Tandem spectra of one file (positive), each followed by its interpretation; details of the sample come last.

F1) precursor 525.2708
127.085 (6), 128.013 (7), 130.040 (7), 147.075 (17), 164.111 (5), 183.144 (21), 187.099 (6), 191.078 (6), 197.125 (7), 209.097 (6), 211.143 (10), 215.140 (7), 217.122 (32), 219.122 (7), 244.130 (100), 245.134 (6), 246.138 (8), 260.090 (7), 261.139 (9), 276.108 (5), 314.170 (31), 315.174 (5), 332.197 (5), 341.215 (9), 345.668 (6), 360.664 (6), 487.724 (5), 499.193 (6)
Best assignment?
C23H37N6O8+; most likely C23H36N6O8 as [M+H]+. No structure assigned. Class: Polypeptides. A better scan would help confirm this. Estimated probability 0.81. Eluted at 133 s.
Annotated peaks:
  130.040: C7H4N3+
  147.075: C5H11N2O3+
  187.099: C10H11N4+
  191.078: C5H11N4O4+
  197.125: C5H17N4O4+
  209.097: C15H13O+
  211.143: C11H19N2O2+
  215.140: C10H19N2O3+
  244.130: C10H18N3O4+
  246.138: C12H16N5O+
  261.139: C18H17N2+
  332.197: C18H26N3O3+

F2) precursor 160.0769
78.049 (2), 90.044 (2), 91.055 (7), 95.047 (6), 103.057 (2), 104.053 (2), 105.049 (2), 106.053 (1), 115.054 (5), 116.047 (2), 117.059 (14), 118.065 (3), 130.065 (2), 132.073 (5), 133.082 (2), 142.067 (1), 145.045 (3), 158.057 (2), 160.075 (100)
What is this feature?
C10H10NO+; most likely C10H9NO as [M+H]+. No structure assigned. Estimated probability 0.80. Eluted at 126 s.
Ranked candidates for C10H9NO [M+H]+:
  1-methyl-2-quinolinone, Cn1c(=O)ccc2ccccc21, p=0.20
  Drinidene, NC=C1Cc2ccccc2C1=O, p=0.05
  not listed, p=0.75
Annotated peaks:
  91.055: C7H7+
  115.054: C9H7+
  118.065: C8H8N+
  130.065: C9H8N+
  160.075: C10H10NO+ precursor

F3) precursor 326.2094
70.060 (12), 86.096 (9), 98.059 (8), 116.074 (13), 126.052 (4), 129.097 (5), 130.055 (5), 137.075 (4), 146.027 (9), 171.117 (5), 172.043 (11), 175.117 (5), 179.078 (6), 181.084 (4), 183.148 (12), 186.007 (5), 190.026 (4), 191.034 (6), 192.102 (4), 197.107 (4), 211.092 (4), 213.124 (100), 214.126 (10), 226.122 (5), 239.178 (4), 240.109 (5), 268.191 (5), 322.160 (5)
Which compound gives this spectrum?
Tentative composition C16H28N3O4+. Estimated probability 0.58. Eluted at 120 s.
Ranked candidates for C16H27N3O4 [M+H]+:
  Ile-Pro-Pro, CCC(C)C(N)C(=O)N1CCCC1C(=O)N1CCCC1C(=O)O, p=0.39
  Leu-Pro-Pro, CC(C)CC(N)C(=O)N1CCCC1C(=O)N1CCCC1C(=O)O, p=0.11
  not listed, p=0.50
Annotated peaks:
  86.096: C5H12N+
  98.059: C5H8NO+
  171.117: C13H15+
  183.148: C10H19N2O+
  192.102: C11H14NO2+
  197.107: C13H13N2+
  213.124: C10H17N2O3+
  226.122: C15H16NO+
  239.178: C13H23N2O2+
  268.191: C15H26NO3+

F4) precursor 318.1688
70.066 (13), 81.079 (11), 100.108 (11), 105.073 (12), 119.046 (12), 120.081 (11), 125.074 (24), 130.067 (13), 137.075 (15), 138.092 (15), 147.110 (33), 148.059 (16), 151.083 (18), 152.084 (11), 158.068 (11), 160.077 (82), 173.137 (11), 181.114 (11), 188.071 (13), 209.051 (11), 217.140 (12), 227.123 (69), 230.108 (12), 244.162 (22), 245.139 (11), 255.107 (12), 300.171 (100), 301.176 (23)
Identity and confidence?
Tentative composition C18H24NO4+. A better scan would help confirm this. Much of the strong signal is not assigned to this ion. Eluted at 126 s.

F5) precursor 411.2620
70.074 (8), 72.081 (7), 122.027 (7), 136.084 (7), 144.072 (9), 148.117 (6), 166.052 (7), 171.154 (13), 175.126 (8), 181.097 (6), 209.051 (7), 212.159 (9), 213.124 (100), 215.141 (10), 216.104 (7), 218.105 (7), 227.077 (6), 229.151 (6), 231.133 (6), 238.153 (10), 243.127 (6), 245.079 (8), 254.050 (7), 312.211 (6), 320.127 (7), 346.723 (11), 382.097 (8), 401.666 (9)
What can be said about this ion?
C20H35N4O5+; most likely C20H34N4O5 as [M+H]+. No structure assigned. A better scan would help confirm this. Estimated probability 0.75. Eluted at 124 s.
Ranked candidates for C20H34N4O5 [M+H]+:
  CC(C)C(N)C(=O)NC(C(=O)N1CCCC1C(=O)N1CCCC1C(=O)O)C(C)C, p=0.28
  CC(C)C(N)C(=O)N1CCCC1C(=O)OC(=O)C1CCCN1C(=O)C(N)C(C)C, p=0.06
  Pro-Val-Val-Pro, CC(C)C(NC(=O)C1CCCN1)C(=O)NC(C(=O)N1CCCC1C(=O)O)C(C)C, p=0.03
  not listed, p=0.63
Annotated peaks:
  72.081: C4H10N+
  181.097: C9H13N2O2+
  213.124: C10H17N2O3+
  216.104: C13H14NO2+
  227.077: C8H11N4O4+
  231.133: C10H19N2O4+
  238.153: C12H20N3O2+

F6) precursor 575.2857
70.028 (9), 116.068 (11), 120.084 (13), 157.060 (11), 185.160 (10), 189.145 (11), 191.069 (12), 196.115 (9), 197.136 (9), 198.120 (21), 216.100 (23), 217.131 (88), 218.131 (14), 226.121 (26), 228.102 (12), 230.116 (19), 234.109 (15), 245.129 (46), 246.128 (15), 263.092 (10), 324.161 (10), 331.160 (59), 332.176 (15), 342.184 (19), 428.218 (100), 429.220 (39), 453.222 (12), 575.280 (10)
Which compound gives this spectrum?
Tentatively NC(=O)CCC(NC(=O)C1CCCN1C(=O)C1CCCN1C(=O)C(N)Cc1ccccc1)C(=O)NC(CO)C(=O)O or a related isomer (C27H38N6O8, [M+H]+). Class: Polypeptides. A better scan would help confirm this. Estimated probability 0.64. Eluted at 120 s.
Ranked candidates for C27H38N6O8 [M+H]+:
  NC(=O)CCC(NC(=O)C1CCCN1C(=O)C1CCCN1C(=O)C(N)Cc1ccccc1)C(=O)NC(CO)C(=O)O, p=0.64
  not listed, p=0.36
Annotated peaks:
  70.028: C3H4NO+
  157.060: C6H9N2O3+
  189.145: C6H17N6O+
  228.102: C14H14NO2+
  234.109: C8H16N3O5+
  245.129: C14H17N2O2+
  246.128: C18H16N+
  324.161: C20H22NO3+
  575.280: C27H39N6O8+ precursor

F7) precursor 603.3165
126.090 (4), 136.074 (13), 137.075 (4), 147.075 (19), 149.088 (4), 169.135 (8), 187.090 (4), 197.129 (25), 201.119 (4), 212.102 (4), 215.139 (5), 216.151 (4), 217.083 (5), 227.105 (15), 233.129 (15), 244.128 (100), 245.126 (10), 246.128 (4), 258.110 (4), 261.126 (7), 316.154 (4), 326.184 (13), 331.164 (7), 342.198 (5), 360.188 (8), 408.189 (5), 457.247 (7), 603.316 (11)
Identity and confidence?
C29H43N6O8+; most likely C29H42N6O8 as [M+H]+. No structure assigned. Estimated probability 0.74. Eluted at 124 s.
Ranked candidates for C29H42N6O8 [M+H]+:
  CC(C)C(N)C(=O)N1CCCC1C(=O)NC(Cc1ccc(O)cc1)C(=O)N1CCCC1C(=O)NC(CCC(N)=O)C(=O)O, p=0.39
  CC(C)C(NC(=O)C1CCCN1)C(=O)NC(Cc1ccc(O)cc1)C(=O)NC(CCC(N)=O)C(=O)N1CCCC1C(=O)O (in silico), p=0.05
  not listed, p=0.56
Annotated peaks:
  147.075: C5H11N2O3+
  169.135: C9H17N2O+
  197.129: C10H17N2O2+
  215.139: C10H19N2O3+
  233.129: C13H17N2O2+
  244.128: C10H18N3O4+
  342.198: C11H28N5O7+
  457.247: C24H33N4O5+
  603.316: C29H43N6O8+ precursor

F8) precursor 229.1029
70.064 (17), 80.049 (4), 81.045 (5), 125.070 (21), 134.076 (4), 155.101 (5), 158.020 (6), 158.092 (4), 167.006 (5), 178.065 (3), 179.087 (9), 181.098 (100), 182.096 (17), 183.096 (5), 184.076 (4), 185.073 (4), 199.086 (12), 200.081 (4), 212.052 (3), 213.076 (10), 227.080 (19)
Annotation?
C10H17N2O2S+; most likely C10H16N2O2S as [M+H]+. No structure assigned. A better scan would help confirm this. Estimated probability 0.84. Eluted at 127 s.
Ranked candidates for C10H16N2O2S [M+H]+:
  cyclo(methionylpropyl), CSCCC1NC(=O)C2CCCN2C1=O, p=0.47
  not listed, p=0.53
Annotated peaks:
  70.064: C4H8N+
  81.045: C4H5N2+
  125.070: C6H9N2O+
  181.098: C9H13N2O2+

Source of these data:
Organism: Pseudomonas aeruginosa
Mass spectrometer: microTOF LC
Extract: ethyl acetate/methanol
Genotype: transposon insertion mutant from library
Strain: PA14
Project: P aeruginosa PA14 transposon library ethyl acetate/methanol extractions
